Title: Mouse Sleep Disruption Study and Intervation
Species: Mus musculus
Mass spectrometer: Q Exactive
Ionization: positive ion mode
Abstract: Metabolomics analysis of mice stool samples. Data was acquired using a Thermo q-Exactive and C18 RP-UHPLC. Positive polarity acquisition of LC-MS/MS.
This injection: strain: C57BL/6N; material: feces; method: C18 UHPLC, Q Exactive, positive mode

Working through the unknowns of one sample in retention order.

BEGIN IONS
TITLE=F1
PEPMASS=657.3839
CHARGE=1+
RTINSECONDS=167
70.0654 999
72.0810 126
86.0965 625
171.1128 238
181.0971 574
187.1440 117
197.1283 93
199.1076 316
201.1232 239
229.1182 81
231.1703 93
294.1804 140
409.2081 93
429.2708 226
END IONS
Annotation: Fragments with one fitting formula: 86.0965 C5H12N+, 72.0810 C4H10N+, 70.0654 C4H8N+. Commonly read as 86.0965 (leucine or isoleucine immonium), 70.0654 (proline immonium), though other structures fit.

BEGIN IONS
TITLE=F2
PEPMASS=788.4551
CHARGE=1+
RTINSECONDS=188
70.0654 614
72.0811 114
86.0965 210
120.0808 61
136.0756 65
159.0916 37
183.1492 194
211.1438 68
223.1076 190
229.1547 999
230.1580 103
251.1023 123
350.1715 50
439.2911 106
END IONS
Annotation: Fragments with one fitting formula: 86.0965 C5H12N+, 72.0811 C4H10N+, 70.0654 C4H8N+. Commonly read as 86.0965 (leucine or isoleucine immonium), 70.0654 (proline immonium), though other structures fit.

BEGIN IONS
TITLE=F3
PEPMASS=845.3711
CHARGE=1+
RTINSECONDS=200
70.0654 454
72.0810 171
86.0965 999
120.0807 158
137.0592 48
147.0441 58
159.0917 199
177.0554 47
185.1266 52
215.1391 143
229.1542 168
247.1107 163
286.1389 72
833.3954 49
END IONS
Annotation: Fragments with one fitting formula: 159.0917 C10H11N2+, 86.0965 C5H12N+, 72.0810 C4H10N+, 70.0654 C4H8N+. Commonly read as 159.0917 (tryptophan immonium), 86.0965 (leucine or isoleucine immonium), 70.0654 (proline immonium), though other structures fit.

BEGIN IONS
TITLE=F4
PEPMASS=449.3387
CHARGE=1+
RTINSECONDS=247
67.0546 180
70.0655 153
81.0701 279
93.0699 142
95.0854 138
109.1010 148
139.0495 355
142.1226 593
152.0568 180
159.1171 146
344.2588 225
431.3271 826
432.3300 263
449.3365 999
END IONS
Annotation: Losses from the precursor: H2O to 431.3271. Fragments with one fitting formula: 159.1171 C12H15+, 139.0495 C6H7N2O2+, 109.1010 C8H13+, 95.0854 C7H11+, 93.0699 C7H9+, 81.0701 C6H9+, 70.0655 C4H8N+, 67.0546 C5H7+. Commonly read as 70.0655 (proline immonium), though other structures fit.

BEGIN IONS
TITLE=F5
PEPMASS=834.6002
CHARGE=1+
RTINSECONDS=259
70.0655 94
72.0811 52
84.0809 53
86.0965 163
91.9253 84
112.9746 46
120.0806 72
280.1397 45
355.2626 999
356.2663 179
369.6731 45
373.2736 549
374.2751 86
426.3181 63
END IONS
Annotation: Fragments with one fitting formula: 86.0965 C5H12N+, 84.0809 C5H10N+, 72.0811 C4H10N+, 70.0655 C4H8N+. Commonly read as 86.0965 (leucine or isoleucine immonium), though other structures fit.
